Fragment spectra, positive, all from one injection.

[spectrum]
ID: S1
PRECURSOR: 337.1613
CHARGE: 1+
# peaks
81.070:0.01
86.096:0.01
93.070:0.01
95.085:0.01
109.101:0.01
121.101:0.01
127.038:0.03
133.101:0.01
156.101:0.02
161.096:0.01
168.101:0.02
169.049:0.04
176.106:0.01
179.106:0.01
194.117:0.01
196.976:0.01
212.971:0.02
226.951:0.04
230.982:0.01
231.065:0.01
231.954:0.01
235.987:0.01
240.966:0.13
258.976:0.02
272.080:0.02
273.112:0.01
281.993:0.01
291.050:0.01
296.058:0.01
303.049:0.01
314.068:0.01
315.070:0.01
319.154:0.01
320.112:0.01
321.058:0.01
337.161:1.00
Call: Best ion formula, uncertain: C16H26NaO6+. A better scan would help confirm this. RT 4.1 min.

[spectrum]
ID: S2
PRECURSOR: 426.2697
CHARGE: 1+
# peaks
125.096:0.04 "C8H13O+"
215.127:1.00 "C11H19O4+"
216.131:0.07
259.153:0.08
303.179:0.05
391.231:0.11 "C19H35O8+ (H2O + NH3 lost)"
Call: C19H40NO9+; most likely C19H36O9 as [M+NH4]+. No structure assigned. Estimated probability 0.86. RT 4.1 min.
Possible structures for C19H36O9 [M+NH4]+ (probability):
- O=C(O)CCCCCCCC(=O)OCCOCCOCCOCCOCCO (in silico) (0.16)
- not listed (0.84)

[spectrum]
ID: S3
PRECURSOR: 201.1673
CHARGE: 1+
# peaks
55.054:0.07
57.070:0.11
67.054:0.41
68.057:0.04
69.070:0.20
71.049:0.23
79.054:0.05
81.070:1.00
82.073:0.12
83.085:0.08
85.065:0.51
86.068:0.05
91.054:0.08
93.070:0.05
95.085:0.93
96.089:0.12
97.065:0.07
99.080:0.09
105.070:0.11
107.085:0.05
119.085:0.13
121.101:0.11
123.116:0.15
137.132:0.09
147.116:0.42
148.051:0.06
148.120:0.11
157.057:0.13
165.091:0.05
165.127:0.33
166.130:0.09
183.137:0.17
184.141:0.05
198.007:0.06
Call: Fragments with one fitting formula: 83.085 C6H11+, 69.070 C5H9+, 57.070 C4H9+, 55.054 C4H7+. Formula: undetermined. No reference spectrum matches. RT 4.1 min.

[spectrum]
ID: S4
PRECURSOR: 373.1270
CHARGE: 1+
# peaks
62.060:0.05
86.096:0.08
127.039:0.06 "C6H7O3+"
128.081:0.11
139.039:0.04 "C7H7O3+"
191.070:0.76 "C11H11O3+ (C9H10O4 lost)"
192.073:0.05
203.070:0.95 "C12H11O3+ (C8H10O4 lost)"
204.073:0.07
231.112:0.04
235.096:0.04 "C13H15O4+ (C7H6O3 lost)"
245.044:0.05 "C13H9O5+ (C7H12O2 lost)"
245.080:0.10 "C14H13O4+ (C6H8O3 lost)"
247.096:0.07 "C14H15O4+ (C6H6O3 lost)"
271.059:0.25 "C15H11O5+ (C5H10O2 lost)"
329.101:1.00 "C18H17O6+ (C2H4O lost)"
330.104:0.12
355.140:0.05
373.127:0.25 "precursor"
Call: Best ion formula, uncertain: C20H21O7+. Estimated probability 0.66. RT 4.1 min.

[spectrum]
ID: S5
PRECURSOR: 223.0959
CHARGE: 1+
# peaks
58.065:0.22
81.070:0.05 "C6H9+ (C6H6O4 lost)"
91.054:0.08 "C7H7+ (C5H8O4 lost)"
93.070:0.10 "C7H9+ (C5H6O4 lost)"
95.085:0.05 "C7H11+ (C5H4O4 lost)"
106.065:0.05
107.085:0.07 "C8H11+ (C4H4O4 lost)"
111.044:0.15 "C6H7O2+ (C6H8O2 lost)"
113.963:0.06
119.049:0.19 "C8H7O+ (C4H8O3 lost)"
119.085:0.05 "C9H11+ (C3H4O4 lost)"
121.064:0.07 "C8H9O+ (C4H6O3 lost)"
135.044:0.08 "C8H7O2+ (C4H8O2 lost)"
135.080:0.06 "C9H11O+ (C3H4O3 lost)"
145.064:0.05 "C10H9O+ (C2H6O3 lost)"
147.044:0.28 "C9H7O2+ (C3H8O2 lost)"
149.023:0.05 "C8H5O3+ (C4H10O lost)"
149.059:0.06 "C9H9O2+ (C3H6O2 lost)"
150.091:0.34
159.969:0.08
162.091:0.05
163.039:0.07 "C9H7O3+ (C3H8O lost)"
163.075:0.05 "C10H11O2+ (C2H4O2 lost)"
165.054:0.07 "C9H9O3+ (C3H6O lost)"
177.090:0.07 "C11H13O2+ (CH2O2 lost)"
177.126:0.05
178.086:0.66
178.122:0.20
179.106:0.07 "C11H15O2+ (CO2 lost)"
181.085:0.33 "C10H13O3+ (C2H2O lost)"
183.101:0.24
190.062:0.09
205.085:1.00 "C12H13O3+ (H2O lost)"
205.122:0.05
206.090:0.08
223.096:0.92 "precursor"
Call: C12H15O4+; most likely C12H14O4 as [M+H]+. No structure assigned. Estimated probability 0.79. RT 4.1 min.

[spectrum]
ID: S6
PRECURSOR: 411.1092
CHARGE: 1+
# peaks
70.065:0.07
81.070:0.06 "C6H9+"
86.060:0.45
87.063:0.05
113.042:0.06 "C6H9S+"
118.032:0.19
119.035:0.05
120.028:0.34
120.080:0.07
123.044:0.92 "C7H7O2+"
129.000:0.05 "C5H5O2S+"
169.049:0.59 "C8H9O4+"
175.087:0.05
199.078:0.14 "C10H15O2S+"
203.082:0.06
215.127:0.18 "C11H19O4+ (C8H4O4S lost)"
216.131:0.18
221.093:0.05
243.068:0.47 "C11H15O4S+ (C8H8O4 lost)"
244.072:0.07
271.059:0.06 "C15H11O5+ (C4H12O3S lost)"
272.067:1.00 "C15H12O5+•"
273.074:0.60 "C15H13O5+ (C4H10O3S lost)"
274.078:0.05
275.036:0.08 "C14H11O4S+ (C5H12O4 lost)"
276.040:0.05
294.049:0.05
303.030:0.07
337.063:0.12
365.058:0.30
366.058:0.05
383.068:0.09
392.111:0.14
393.059:0.09
393.115:0.07
411.110:0.07 "precursor"
Call: C19H23O8S+; most likely C19H22O8S as [M+H]+. No structure assigned. A better scan would help confirm this. Estimated probability 0.91. RT 4.1 min.
Possible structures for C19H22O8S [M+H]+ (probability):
- Cyclothiocurvularin A, CC1CCCC2SCC(O)(C(=O)O)C2C(=O)c2c(O)cc(O)cc2CC(=O)O1 (0.28)
- not listed (0.72)

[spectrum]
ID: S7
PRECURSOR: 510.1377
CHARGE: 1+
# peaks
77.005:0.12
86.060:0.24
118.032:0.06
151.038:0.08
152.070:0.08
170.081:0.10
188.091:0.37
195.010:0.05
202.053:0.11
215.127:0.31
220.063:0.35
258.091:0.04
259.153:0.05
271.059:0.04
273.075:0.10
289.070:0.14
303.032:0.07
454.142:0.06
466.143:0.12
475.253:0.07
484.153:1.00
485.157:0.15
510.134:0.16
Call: Fragments with one fitting formula: 170.081 C8H12NO3+, 152.070 C8H10NO2+, 86.060 C4H8NO+. Formula: undetermined. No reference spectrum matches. RT 4.1 min.

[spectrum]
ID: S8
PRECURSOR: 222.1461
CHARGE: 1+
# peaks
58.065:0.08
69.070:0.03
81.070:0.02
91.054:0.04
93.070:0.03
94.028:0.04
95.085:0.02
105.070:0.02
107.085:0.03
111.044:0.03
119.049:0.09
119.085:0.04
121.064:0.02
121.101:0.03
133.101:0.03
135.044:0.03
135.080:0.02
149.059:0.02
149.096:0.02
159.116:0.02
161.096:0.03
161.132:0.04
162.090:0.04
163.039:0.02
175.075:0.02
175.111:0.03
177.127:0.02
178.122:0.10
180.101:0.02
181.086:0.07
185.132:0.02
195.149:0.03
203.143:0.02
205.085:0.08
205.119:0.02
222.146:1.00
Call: Precursor loses NH3 to 205.119. Fragments with one fitting formula: 95.085 C7H11+, 81.070 C6H9+, 69.070 C5H9+, 58.065 C3H8N+. Formula: undetermined. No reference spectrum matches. RT 4.0 min.

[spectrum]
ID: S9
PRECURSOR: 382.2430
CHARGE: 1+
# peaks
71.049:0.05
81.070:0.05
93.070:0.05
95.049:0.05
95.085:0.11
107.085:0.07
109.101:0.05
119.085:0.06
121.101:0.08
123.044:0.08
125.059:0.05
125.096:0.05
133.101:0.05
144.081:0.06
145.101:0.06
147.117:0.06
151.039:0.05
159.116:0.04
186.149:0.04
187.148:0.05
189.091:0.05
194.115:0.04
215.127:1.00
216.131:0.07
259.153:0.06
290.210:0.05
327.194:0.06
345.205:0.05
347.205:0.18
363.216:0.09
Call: Ion formula C17H36NO8+; adduct and structure open. A better scan would help confirm this. Some main peaks are unassigned, so the spectrum may be mixed. RT 4.0 min.

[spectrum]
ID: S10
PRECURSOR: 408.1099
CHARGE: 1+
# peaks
86.060:0.77 "C4H8NO+"
118.032:1.00 "C4H8NOS+"
275.037:0.13 "C14H11O4S+ (C5H11NO3 lost)"
303.031:0.07 "C15H11O5S+ (C4H11NO2 lost)"
Call: Best ion formula, uncertain: C19H22NO7S+. Estimated probability 0.83. RT 4.1 min.

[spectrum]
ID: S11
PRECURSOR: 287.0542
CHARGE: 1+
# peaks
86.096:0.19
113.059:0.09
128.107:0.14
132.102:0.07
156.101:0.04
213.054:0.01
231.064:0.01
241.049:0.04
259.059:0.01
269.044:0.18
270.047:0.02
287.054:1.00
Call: Precursor loses H2O to 269.044, CH2O2 to 241.049. Fragments with one fitting formula: 132.102 C6H14NO2+, 113.059 C6H9O2+, 86.096 C5H12N+. Possible markers: 86.096 (leucine or isoleucine immonium). Formula: undetermined. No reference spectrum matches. RT 4.1 min.

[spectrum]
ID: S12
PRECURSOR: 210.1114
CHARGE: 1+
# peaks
112.039:0.19 "C5H6NO2+ (C6H10O lost)"
123.116:0.05 "C9H15+ (C2HNO3 lost)"
150.054:0.05 "C8H8NO2+ (C3H8O lost)"
154.049:1.00 "C7H8NO3+ (C4H8 lost)"
164.106:0.04 "C10H14NO+ (CH2O2 lost)"
168.065:0.13 "C8H10NO3+ (C3H6 lost)"
210.112:0.08 "precursor"
Call: C11H16NO3+; most likely C11H15NO3 as [M+H]+. No structure assigned. Estimated probability 0.90. RT 4.1 min.

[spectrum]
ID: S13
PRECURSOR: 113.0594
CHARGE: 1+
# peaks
67.054:0.05 "C5H7+ (CH2O2 lost)"
68.049:0.03
69.033:0.67 "C4H5O+ (C2H4O lost)"
69.070:0.04 "C5H9+ (CO2 lost)"
70.029:0.04
70.065:0.05
71.049:0.03 "C4H7O+ (C2H2O lost)"
79.054:0.05
95.049:0.03 "C6H7O+ (H2O lost)"
96.008:0.03
96.081:0.12
113.059:1.00 "precursor"
Call: [M+H-H2O]+ of C6H10O3; best candidate, uncertain: (Hydroxyethyl)methacrylate, C=C(C)C(=O)OCCO. Estimated probability 0.67. RT 4.1 min.
Possible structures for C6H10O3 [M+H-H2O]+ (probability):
- (Hydroxyethyl)methacrylate, C=C(C)C(=O)OCCO (0.67)
- not listed (0.33)

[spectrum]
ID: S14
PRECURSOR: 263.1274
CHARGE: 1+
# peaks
95.049:0.06 "C6H7O+ (C9H12O3 lost)"
121.064:0.05 "C8H9O+ (C7H10O3 lost)"
177.054:0.04 "C10H9O3+ (C5H10O lost)"
191.106:0.04 "C12H15O2+ (C3H4O2 lost)"
217.085:0.09 "C13H13O3+ (C2H6O lost)"
219.065:0.08 "C12H11O4+ (C3H8 lost)"
219.101:0.81 "C13H15O3+ (C2H4O lost)"
220.104:0.07
263.127:1.00 "precursor"
Call: C15H19O4+; most likely C15H18O4 as [M+H]+. No structure assigned. Estimated probability 0.84. RT 4.1 min.

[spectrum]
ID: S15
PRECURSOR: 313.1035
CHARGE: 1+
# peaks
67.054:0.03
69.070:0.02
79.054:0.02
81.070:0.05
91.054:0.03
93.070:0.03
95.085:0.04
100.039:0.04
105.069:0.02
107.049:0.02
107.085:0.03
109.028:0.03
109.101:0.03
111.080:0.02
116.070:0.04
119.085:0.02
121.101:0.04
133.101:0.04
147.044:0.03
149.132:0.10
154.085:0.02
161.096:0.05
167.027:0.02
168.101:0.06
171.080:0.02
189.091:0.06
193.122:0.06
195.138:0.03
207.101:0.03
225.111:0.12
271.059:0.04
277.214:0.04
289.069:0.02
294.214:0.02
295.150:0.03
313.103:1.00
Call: Fragments with one fitting formula: 154.085 C8H12NO2+, 133.101 C10H13+, 119.085 C9H11+, 116.070 C5H10NO2+, 111.080 C7H11O+, 109.101 C8H13+, 109.028 C6H5O2+, 107.085 C8H11+, 107.049 C7H7O+, 105.069 C8H9+, 100.039 C4H6NO2+, 95.085 C7H11+, 93.070 C7H9+, 91.054 C7H7+, 81.070 C6H9+, 79.054 C6H7+, 69.070 C5H9+, 67.054 C5H7+. Possible markers: 91.054 (benzyl or tropylium). Formula: undetermined. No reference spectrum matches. RT 4.1 min.

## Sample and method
Source: Alternaria
Instrument: Q Exactive
Method: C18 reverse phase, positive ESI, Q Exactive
Time: 3 weeks
Extract: ethyl acetate
Material: fungal culture extract
Study: Chemical and Genetic Fungal Diversity
